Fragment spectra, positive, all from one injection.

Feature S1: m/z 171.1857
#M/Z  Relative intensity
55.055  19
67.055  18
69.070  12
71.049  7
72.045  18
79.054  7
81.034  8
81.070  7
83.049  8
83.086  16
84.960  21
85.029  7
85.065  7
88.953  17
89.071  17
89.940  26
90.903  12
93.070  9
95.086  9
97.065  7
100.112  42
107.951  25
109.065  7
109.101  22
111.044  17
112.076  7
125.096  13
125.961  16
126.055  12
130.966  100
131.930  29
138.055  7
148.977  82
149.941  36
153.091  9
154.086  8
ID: Ion formula C10H23N2+; adduct and structure open. This scan alone may not settle the call. Some main peaks are unassigned, so the spectrum may be mixed. tR 0.1 min.

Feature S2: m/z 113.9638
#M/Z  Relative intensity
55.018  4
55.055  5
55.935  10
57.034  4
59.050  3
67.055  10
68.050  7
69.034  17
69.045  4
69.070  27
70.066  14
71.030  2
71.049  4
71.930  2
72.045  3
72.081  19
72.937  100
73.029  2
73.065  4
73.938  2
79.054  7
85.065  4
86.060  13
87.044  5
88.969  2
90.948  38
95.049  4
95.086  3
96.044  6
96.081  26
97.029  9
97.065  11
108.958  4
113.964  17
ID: Probably not a sample metabolite as such: iron adduct ion, FeC2H4NO+. tR 0.1 min.

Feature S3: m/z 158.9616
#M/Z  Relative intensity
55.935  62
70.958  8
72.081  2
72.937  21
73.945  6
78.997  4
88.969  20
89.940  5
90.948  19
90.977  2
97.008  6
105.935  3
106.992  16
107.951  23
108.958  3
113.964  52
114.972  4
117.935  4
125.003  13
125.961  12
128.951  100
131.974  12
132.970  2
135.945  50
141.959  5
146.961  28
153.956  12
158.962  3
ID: Likely inorganic or metal-containing ion. tR 0.1 min.

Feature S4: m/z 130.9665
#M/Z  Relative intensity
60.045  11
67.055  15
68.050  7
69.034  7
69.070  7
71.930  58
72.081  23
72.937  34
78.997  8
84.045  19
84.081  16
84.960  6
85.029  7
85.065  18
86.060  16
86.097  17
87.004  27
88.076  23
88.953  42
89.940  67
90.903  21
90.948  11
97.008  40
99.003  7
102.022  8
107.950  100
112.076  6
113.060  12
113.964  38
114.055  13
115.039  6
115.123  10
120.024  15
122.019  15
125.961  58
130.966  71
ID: Probably not a sample metabolite as such: iron adduct ion, FeC2H5NO2+. tR 0.1 min.

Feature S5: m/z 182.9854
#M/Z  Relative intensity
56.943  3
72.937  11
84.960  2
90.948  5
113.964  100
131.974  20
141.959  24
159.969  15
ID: Likely inorganic or metal-containing ion. tR 0.1 min.

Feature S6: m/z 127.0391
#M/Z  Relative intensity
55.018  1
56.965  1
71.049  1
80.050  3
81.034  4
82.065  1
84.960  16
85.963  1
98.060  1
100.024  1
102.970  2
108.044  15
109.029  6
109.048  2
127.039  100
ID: Ion formula C6H7O3+; adduct and structure open. tR 0.0 min.

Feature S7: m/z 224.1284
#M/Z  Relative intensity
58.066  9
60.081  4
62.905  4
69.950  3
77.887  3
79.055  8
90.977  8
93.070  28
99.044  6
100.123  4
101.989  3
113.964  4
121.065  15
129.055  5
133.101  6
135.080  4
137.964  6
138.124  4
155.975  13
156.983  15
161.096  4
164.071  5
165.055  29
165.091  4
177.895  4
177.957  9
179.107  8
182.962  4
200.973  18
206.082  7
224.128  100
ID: Ion formula C12H18NO3+; adduct and structure open. This scan alone may not settle the call. tR 0.1 min.
Annotated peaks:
- 224.128 = C12H18NO3+ precursor
- 179.107 = C11H15O2+ loss of CH3NO
- 165.091 = C10H13O2+ loss of C2H5NO
- 165.055 = C9H9O3+ loss of C3H9N
- 164.071 = C9H10NO2+ loss of C3H8O
- 161.096 = C11H13O+ loss of CH5NO2
- 135.080 = C9H11O+ loss of C3H7NO2
- 133.101 = C10H13+ loss of C2H5NO3
- 129.055 = C6H9O3+ loss of C6H9N
- 121.065 = C8H9O+
- 99.044 = C5H7O2+
- 93.070 = C7H9+
- 79.055 = C6H7+

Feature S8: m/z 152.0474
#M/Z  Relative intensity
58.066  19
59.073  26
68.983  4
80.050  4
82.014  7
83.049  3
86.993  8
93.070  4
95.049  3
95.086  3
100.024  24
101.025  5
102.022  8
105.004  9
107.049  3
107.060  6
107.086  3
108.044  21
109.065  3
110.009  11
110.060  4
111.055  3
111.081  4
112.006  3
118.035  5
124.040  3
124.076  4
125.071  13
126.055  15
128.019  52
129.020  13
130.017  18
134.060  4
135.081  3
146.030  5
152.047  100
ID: By mass alone: 124.040 C6H6NO2+, 108.044 C6H6NO+, 107.049 C7H7O+, 95.049 C6H7O+, 83.049 C5H7O+, 80.050 C5H6N+, 58.066 C3H8N+. No formula scored well. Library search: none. tR 0.1 min.

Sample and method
Species: Homo sapiens
Instrument: Q Exactive
Material: human milk
Accession: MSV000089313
